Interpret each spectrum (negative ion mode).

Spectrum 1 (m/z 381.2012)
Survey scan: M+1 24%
strong (>30%): 162.025 [C8H6N2S-•]
medium (5-30%): 163.033 [C8H7N2S-]
weak (<5%): 339.075
-> Tentative composition C23H29N2OS-. RT 2.5 min. Collision energy 21.5.
Chance of each structure for C23H30N2OS [M-H]-: Cc1ccc2nc(SCc3cc(C(C)(C)C)c(O)c(C(C)(C)C)c3)[nH]c2c1 (in silico): 15%; something else: 85%

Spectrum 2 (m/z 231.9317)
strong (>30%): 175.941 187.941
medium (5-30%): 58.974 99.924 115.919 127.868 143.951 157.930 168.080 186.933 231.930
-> Reads as inorganic or metal-containing ion. The spectrum may be mixed. RT 2.5 min. Collision energy 21.5.

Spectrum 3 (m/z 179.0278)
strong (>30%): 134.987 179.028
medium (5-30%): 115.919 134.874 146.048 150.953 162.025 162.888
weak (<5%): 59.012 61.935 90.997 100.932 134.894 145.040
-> No confident formula. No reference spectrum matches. The spectrum may be mixed. RT 2.5 min. Collision energy 21.5.

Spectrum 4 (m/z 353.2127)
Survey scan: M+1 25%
strong (>30%): 353.213 [precursor]
weak (<5%): 163.114 [C11H15O-] 177.091 [C11H13O2-]
-> Tentative composition C23H29O3-. This scan alone may not settle the call. RT 2.5 min. Collision energy 21.5.
Chance of each structure for C23H30O3 [M-H]-: Cc1cc(C(C)(C)C)cc(Cc2cc(C(C)(C)C)cc(C=O)c2O)c1O: 20%; something else: 80%

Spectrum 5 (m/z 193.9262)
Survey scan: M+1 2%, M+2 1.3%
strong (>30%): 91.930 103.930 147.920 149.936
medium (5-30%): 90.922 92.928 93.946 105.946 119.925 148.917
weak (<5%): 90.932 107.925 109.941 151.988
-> Reads as inorganic or metal-containing ion. RT 2.5 min. Collision energy 21.5.

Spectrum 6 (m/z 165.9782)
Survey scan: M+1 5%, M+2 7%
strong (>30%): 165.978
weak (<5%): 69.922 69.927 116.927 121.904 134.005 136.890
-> Reads as inorganic or metal-containing ion. RT 2.5 min. Collision energy 21.5.

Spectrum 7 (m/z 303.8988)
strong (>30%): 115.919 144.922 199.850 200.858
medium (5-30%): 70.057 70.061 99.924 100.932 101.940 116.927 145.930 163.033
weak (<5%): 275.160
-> Reads as inorganic or metal-containing ion. RT 2.5 min. Collision energy 21.5.

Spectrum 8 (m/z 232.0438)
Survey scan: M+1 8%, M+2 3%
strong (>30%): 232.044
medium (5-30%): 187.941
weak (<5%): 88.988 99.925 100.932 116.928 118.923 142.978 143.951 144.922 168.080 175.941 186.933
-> Reads as inorganic or metal-containing ion. RT 2.5 min. Collision energy 21.5.

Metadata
Organism or sample type: Solanum lycopersicum
Instrument: Thermo Q Exactive Plus Orbitrap
Sample metadata: material: roots; method: C30 reversed phase, negative mode; strain: Moneymaker; extract: isopropanol/chloroform/methanol lipid extraction; treatment: control (no waterlogging); chromatography: Reversed phase; Thermo Accucore C30 (150 x 2.1mm,2.6um)
Study: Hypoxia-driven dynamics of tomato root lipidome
